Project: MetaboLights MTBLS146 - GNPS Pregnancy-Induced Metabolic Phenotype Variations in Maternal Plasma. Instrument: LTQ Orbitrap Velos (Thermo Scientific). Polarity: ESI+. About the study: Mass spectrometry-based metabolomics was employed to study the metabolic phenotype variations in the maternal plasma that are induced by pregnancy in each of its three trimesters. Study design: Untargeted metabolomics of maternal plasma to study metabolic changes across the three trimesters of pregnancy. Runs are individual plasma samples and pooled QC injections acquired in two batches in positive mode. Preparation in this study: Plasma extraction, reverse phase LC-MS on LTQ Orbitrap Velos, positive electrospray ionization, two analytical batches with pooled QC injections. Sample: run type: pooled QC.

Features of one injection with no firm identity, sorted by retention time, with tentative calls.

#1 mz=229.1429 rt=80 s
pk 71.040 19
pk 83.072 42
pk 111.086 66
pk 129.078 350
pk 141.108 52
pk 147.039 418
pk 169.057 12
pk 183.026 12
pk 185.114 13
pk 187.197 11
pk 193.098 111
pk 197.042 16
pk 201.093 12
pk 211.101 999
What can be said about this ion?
Best ion formula, uncertain: C12H21O4+. This scan alone may not settle the call. Some main peaks are unassigned, so the spectrum may be mixed.

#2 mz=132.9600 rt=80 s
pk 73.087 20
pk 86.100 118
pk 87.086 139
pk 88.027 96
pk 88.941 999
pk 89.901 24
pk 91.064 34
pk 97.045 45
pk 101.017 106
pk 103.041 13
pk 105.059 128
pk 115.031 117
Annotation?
Likely inorganic or metal-containing ion. This scan alone may not settle the call.

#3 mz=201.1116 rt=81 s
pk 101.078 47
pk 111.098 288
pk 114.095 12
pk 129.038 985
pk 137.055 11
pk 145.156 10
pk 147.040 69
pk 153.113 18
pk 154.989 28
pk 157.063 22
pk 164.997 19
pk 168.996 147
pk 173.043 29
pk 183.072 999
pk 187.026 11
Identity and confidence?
Best ion formula, uncertain: C10H17O4+. This scan alone may not settle the call. Some main peaks are unassigned, so the spectrum may be mixed.
